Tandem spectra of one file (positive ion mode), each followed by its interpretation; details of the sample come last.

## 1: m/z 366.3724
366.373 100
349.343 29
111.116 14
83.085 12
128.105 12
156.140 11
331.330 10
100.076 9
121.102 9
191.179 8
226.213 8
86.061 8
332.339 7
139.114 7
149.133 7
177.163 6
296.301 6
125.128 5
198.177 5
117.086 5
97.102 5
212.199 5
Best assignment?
Ion formula probably C24H48NO+. This scan alone may not settle the call. It comes off at 8.1 min.

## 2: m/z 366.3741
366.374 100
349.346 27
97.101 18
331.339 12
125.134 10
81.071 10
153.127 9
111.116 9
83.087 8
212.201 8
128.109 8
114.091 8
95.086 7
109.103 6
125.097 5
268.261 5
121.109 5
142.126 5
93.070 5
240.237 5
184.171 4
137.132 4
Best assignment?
Probably FA 24:1 amide, C24H47NO, as [M+H]+. It comes off at 8.1 min.

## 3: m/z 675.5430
255.232 100 C16H31O2+
227.201 99 C14H27O2+
256.236 15
228.204 12
283.263 9 C18H35O2+
199.170 9 C12H23O2+
What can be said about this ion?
Ion formula probably C38H75O9+. Another ion of the same compound would help confirm this. It comes off at 8.2 min.

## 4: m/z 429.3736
165.091 100 C10H13O2+
429.372 88 C29H49O2+ (precursor)
163.111 19 C11H15O+
167.070 14
191.105 13 C12H15O2+
205.124 10
177.090 10 C11H13O2+
219.139 10
149.096 10 C10H13O+
123.119 8
151.076 8
161.061 8
85.106 7
233.152 7 C15H21O2+
83.087 7
175.113 7
95.088 6
207.097 6
137.060 5 C8H9O2+
163.071 5
427.391 5
165.052 4
What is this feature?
Composition C29H49O2+; not identified further. This scan alone may not settle the call. It comes off at 8.2 min.

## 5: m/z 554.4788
312.253 100 C18H34NO3+
330.264 39 C18H36NO4+
76.039 36 C2H6NO2+
264.268 25 C18H34N+
313.257 17
326.270 15 C19H36NO3+
237.223 14
97.102 12 C7H13+
219.207 10
265.270 8
536.507 8
282.278 8 C18H36NO+
344.279 7 C19H38NO4+
252.268 7 C17H34N+
123.118 7 C9H15+
331.266 7
121.100 6
135.117 6 C10H15+
95.086 5 C7H11+
97.065 5 C6H9O+
518.495 5
238.221 5
Annotation?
[M+H]+ of C33H63NO5; a weak lead is CC(C)CCCCCCCCCCCC(=O)OC(CCCCCCCCCCC(C)C)CC(=O)NCC(=O)O or something close to it. Likely class: Carboxylic acids and derivatives. It comes off at 8.4 min.
Structure candidates for C33H63NO5 [M+H]+, most likely first: 0.15 CC(C)CCCCCCCCCCCC(=O)OC(CCCCCCCCCCC(C)C)CC(=O)NCC(=O)O; 0.10 Topostin B-553, CCCCCCCCCCCCCC(CC(=O)NCC(=O)O)OC(=O)CCCCCCCCCCCC(C)C; 0.75 something else

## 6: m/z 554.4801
312.253 100 C18H34NO3+
264.267 68 C18H34N+
330.263 47 C18H36NO4+
76.040 34 C2H6NO2+
326.269 27 C19H36NO3+
237.219 24 C16H29O+
536.504 23
313.257 20
282.278 20 C18H36NO+
518.492 18
252.267 17 C17H34N+
83.085 13 C6H11+
265.271 13
506.493 12
344.277 10 C19H38NO4+
219.210 10 C16H27+
121.100 8 C9H13+
97.101 7 C7H13+
519.491 6
266.247 6 C17H32NO+
95.085 6 C7H11+
537.503 6
What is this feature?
[M+H]+ of C33H63NO5; a weak lead is CC(C)CCCCCCCCCCCC(=O)OC(CCCCCCCCCCC(C)C)CC(=O)NCC(=O)O or something close to it. Likely class: Carboxylic acids and derivatives. It comes off at 8.4 min.
Structure candidates for C33H63NO5 [M+H]+, most likely first: 0.15 CC(C)CCCCCCCCCCCC(=O)OC(CCCCCCCCCCC(C)C)CC(=O)NCC(=O)O; 0.10 Topostin B-553, CCCCCCCCCCCCCC(CC(=O)NCC(=O)O)OC(=O)CCCCCCCCCCCC(C)C; 0.75 something else

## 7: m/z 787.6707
283.263 100 C18H35O2+
311.294 68 C20H39O2+
227.200 55 C14H27O2+
255.232 18 C16H31O2+
284.267 14
312.298 14
199.169 13 C12H23O2+
228.204 6
Identity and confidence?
[M+H]+ of C46H90O9; a weak lead is CCCCCCCCCCCCCCCCCC(=O)OCCOCCOCCOCCOCCOCCOC(=O)CCCCCCCCCCCCCCC or something close to it. This scan alone may not settle the call. It comes off at 8.4 min.
Structure candidates for C46H90O9 [M+H]+, most likely first: 0.57 CCCCCCCCCCCCCCCCCC(=O)OCCOCCOCCOCCOCCOCCOC(=O)CCCCCCCCCCCCCCC; 0.43 something else

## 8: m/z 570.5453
552.538 100
570.547 86
284.293 40 C18H38NO+
553.538 35
534.525 21 C35H68NO2+ (loss of 2 H2O)
266.282 17 C18H36N+
95.085 10 C7H11+
302.307 9
81.070 9 C6H9+
535.531 9
550.515 9
298.308 8
97.102 7 C7H13+
554.544 7
285.300 6
267.285 6
254.279 6
121.101 5 C9H13+
83.085 5 C6H11+
308.299 5
133.102 4
109.103 4
What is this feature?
Composition C35H72NO4+; not identified further. Likely class: Sphingolipids. It comes off at 8.4 min.

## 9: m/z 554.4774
312.254 100 C18H34NO3+
264.267 35 C18H34N+
330.263 34 C18H36NO4+
237.220 26 C16H29O+
76.039 26 C2H6NO2+
313.257 20
536.505 13
518.488 13
282.280 10 C18H36NO+
135.117 8 C10H15+
121.101 8 C9H13+
219.208 8
326.272 7
331.266 7
252.270 6
238.224 5
344.278 5 C19H38NO4+
95.086 5 C7H11+
81.070 4 C6H9+
83.086 4 C6H11+
122.107 4
506.491 4
Identity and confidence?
[M+H]+ of C33H63NO5; a weak lead is CC(C)CCCCCCCCCCCC(=O)OC(CCCCCCCCCCC(C)C)CC(=O)NCC(=O)O or something close to it. Likely class: Carboxylic acids and derivatives. It comes off at 8.4 min.
Structure candidates for C33H63NO5 [M+H]+, most likely first: 0.15 CC(C)CCCCCCCCCCCC(=O)OC(CCCCCCCCCCC(C)C)CC(=O)NCC(=O)O; 0.10 Topostin B-553, CCCCCCCCCCCCCC(CC(=O)NCC(=O)O)OC(=O)CCCCCCCCCCCC(C)C; 0.75 something else

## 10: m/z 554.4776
312.253 100 C18H34NO3+
330.263 34 C18H36NO4+
76.040 30 C2H6NO2+
237.220 28 C16H29O+
313.256 17
326.267 7 C19H36NO3+
331.266 6
121.101 6 C9H13+
219.208 5
97.101 4
238.222 4
83.085 3
95.085 3
Annotation?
[M+H]+ of C33H63NO5; a weak lead is CC(C)CCCCCCCCCCCC(=O)OC(CCCCCCCCCCC(C)C)CC(=O)NCC(=O)O or something close to it. Likely class: Carboxylic acids and derivatives. It comes off at 8.5 min.
Structure candidates for C33H63NO5 [M+H]+, most likely first: 0.17 Topostin B-553, CCCCCCCCCCCCCC(CC(=O)NCC(=O)O)OC(=O)CCCCCCCCCCCC(C)C; 0.14 CC(C)CCCCCCCCCCCC(=O)OC(CCCCCCCCCCC(C)C)CC(=O)NCC(=O)O; 0.69 something else

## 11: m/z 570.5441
552.535 100 C35H70NO3+ (loss of H2O)
570.546 67 C35H72NO4+ (precursor)
553.536 38
298.309 21 C19H40NO+
534.524 19 C35H68NO2+ (loss of 2 H2O)
284.296 18 C18H38NO+
266.283 14 C18H36N+
280.299 11 C19H38N+
95.086 8 C7H11+
535.532 8
554.546 6
254.244 5
254.280 5
109.104 5
81.069 5 C6H9+
550.517 5
268.263 4 C17H34NO+
285.298 4
Identity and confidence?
Tentatively the lipid Cer 35:0;O3 (C35H71NO4, [M+H]+). It comes off at 8.5 min.

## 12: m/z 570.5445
552.534 100 C35H70NO3+ (loss of H2O)
570.543 69 C35H72NO4+ (precursor)
553.537 31
284.295 26 C18H38NO+
266.285 17 C18H36N+
534.524 17 C35H68NO2+ (loss of 2 H2O)
81.069 9 C6H9+
280.298 8 C19H38N+
298.309 8 C19H40NO+
268.263 7 C17H34NO+
535.529 5
550.517 5
95.085 5 C7H11+
311.292 5 C20H39O2+
551.524 4
302.305 4
254.285 4
109.102 4
145.102 3
554.543 3
286.274 3
312.299 3
What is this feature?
Tentatively the lipid Cer 35:0;O3 (C35H71NO4, [M+H]+). It comes off at 8.5 min.

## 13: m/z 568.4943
326.269 100 C19H36NO3+
344.278 43 C19H38NO4+
76.040 31 C2H6NO2+
327.272 20
251.235 16 C17H31O+
552.533 14
345.280 9
233.225 8 C17H29+
97.101 6 C7H13+
135.117 6 C10H15+
298.269 5
109.102 4 C8H13+
553.539 4
121.102 4
95.085 4
284.295 4
81.070 3
137.132 3
282.279 3
328.276 3
123.117 3
177.162 3
What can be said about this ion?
[M+H]+ of C34H65NO5; a weak lead is CC(C)CCCCCCCCCCCC(=O)OC(CCCCCCCCCCCC(C)C)CC(=O)NCC(=O)O or something close to it. Likely class: Carboxylic acids and derivatives. It comes off at 8.6 min.
Structure candidates for C34H65NO5 [M+H]+, most likely first: 0.56 CC(C)CCCCCCCCCCCC(=O)OC(CCCCCCCCCCCC(C)C)CC(=O)NCC(=O)O; 0.05 CCCCCCCCCCCCCCC(CC(=O)NCC(=O)O)OC(=O)CCCCCCCCCCCC(C)C; 0.39 something else

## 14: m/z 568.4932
326.269 100 C19H36NO3+
344.279 39 C19H38NO4+
76.039 34 C2H6NO2+
327.271 21
251.236 17 C17H31O+
233.226 9 C17H29+
345.281 7
121.101 7 C9H13+
97.100 7
83.085 7 C6H11+
81.070 6 C6H9+
149.132 6 C11H17+
298.271 5
95.085 5 C7H11+
111.116 5 C8H15+
109.102 5 C8H13+
137.133 5 C10H17+
135.117 4 C10H15+
123.117 4
280.264 3
107.086 3
Best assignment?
[M+H]+ of C34H65NO5; a weak lead is CC(C)CCCCCCCCCCCC(=O)OC(CCCCCCCCCCCC(C)C)CC(=O)NCC(=O)O or something close to it. Likely class: Carboxylic acids and derivatives. It comes off at 8.7 min.
Structure candidates for C34H65NO5 [M+H]+, most likely first: 0.56 CC(C)CCCCCCCCCCCC(=O)OC(CCCCCCCCCCCC(C)C)CC(=O)NCC(=O)O; 0.05 CCCCCCCCCCCCCCC(CC(=O)NCC(=O)O)OC(=O)CCCCCCCCCCCC(C)C; 0.39 something else

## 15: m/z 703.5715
227.200 100 C14H27O2+
255.232 99 C16H31O2+
283.263 93 C18H35O2+
256.235 17
284.266 17
228.203 12
What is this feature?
[M+H]+ of C40H78O9; probably CCCCCCCCCCCCCCCC(=O)OCCOCCOCCOCCOCCOCCOC(=O)CCCCCCCCCCC or a near isomer. It comes off at 8.7 min.

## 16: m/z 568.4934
326.268 100 C19H36NO3+
344.279 38 C19H38NO4+
327.272 21
76.039 21 C2H6NO2+
251.235 11 C17H31O+
83.087 8
233.224 7 C17H29+
345.279 7
135.117 6 C10H15+
95.086 5 C7H11+
123.115 4
149.128 3
308.261 3
565.442 3
Which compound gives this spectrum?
[M+H]+ of C34H65NO5; a weak lead is CC(C)CCCCCCCCCCCC(=O)OC(CCCCCCCCCCCC(C)C)CC(=O)NCC(=O)O or something close to it. Likely class: Carboxylic acids and derivatives. It comes off at 8.7 min.
Structure candidates for C34H65NO5 [M+H]+, most likely first: 0.56 CC(C)CCCCCCCCCCCC(=O)OC(CCCCCCCCCCCC(C)C)CC(=O)NCC(=O)O; 0.05 CCCCCCCCCCCCCCC(CC(=O)NCC(=O)O)OC(=O)CCCCCCCCCCCC(C)C; 0.39 something else

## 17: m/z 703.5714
283.262 100 C18H35O2+
227.200 96 C14H27O2+
255.231 53 C16H31O2+
284.266 17
228.203 15
256.234 10
199.168 4
311.293 3
Best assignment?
[M+H]+ of C40H78O9; probably CCCCCCCCCCCCCCCC(=O)OCCOCCOCCOCCOCCOCCOC(=O)CCCCCCCCCCC or a near isomer. It comes off at 8.7 min.

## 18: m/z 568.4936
326.269 100 C19H36NO3+
76.039 38 C2H6NO2+
251.236 37 C17H31O+
344.278 35 C19H38NO4+
327.272 24
565.449 23
310.311 15 C20H40NO+
312.251 13 C18H34NO3+
327.331 12
135.116 12 C10H15+
131.088 11
282.278 11 C18H36NO+
281.294 10
121.100 9 C9H13+
565.571 9
93.068 9
147.114 9
345.283 8
233.227 8 C17H29+
149.132 8 C11H17+
97.099 6
83.086 6 C6H11+
Identity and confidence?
[M+H]+ of C34H65NO5; a weak lead is CC(C)CCCCCCCCCCCC(=O)OC(CCCCCCCCCCCC(C)C)CC(=O)NCC(=O)O or something close to it. Likely class: Carboxylic acids and derivatives. It comes off at 8.8 min.
Structure candidates for C34H65NO5 [M+H]+, most likely first: 0.54 CC(C)CCCCCCCCCCCC(=O)OC(CCCCCCCCCCCC(C)C)CC(=O)NCC(=O)O; 0.05 CCCCCCCCCCCCCCC(CC(=O)NCC(=O)O)OC(=O)CCCCCCCCCCCC(C)C; 0.41 something else

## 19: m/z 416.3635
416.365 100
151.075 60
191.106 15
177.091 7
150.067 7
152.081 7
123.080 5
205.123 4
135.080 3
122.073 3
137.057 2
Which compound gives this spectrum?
Formula candidates: C26H46N3O+, score 0.21. It comes off at 8.8 min.

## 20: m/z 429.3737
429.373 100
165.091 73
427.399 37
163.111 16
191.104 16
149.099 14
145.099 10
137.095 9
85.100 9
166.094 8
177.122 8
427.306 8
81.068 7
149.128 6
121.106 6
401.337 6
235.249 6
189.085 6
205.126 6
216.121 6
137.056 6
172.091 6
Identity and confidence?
Composition C29H49O2+; not identified further. It comes off at 8.8 min.

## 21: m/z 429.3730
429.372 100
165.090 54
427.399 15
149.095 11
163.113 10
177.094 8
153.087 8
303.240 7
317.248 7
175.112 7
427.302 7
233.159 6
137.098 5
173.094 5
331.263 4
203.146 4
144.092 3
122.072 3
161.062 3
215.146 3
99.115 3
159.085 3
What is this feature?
Composition C29H49O2+; not identified further. It comes off at 8.8 min.

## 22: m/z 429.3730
429.370 100 C29H49O2+ (precursor)
165.090 68 C10H13O2+
427.397 27
163.111 21 C11H15O+
177.089 12
137.097 9 C9H13O+
317.251 9
111.116 7 C8H15+
203.109 7
123.113 6
359.301 6
427.245 6
135.079 6 C9H11O+
159.115 5
205.121 5 C13H17O2+
401.337 5
219.143 5
151.073 5
151.144 5
194.105 5
217.167 4
197.012 4
What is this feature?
Ion formula probably C29H49O2+. It comes off at 8.9 min.

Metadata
Sample origin: Homo sapiens
Instrument: maXis
Preparation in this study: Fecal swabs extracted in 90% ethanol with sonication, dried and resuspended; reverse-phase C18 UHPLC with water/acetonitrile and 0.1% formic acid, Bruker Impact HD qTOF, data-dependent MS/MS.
Sample metadata: material: feces (swab extract); extract: 90% ethanol
Title: AMG 500 09202016
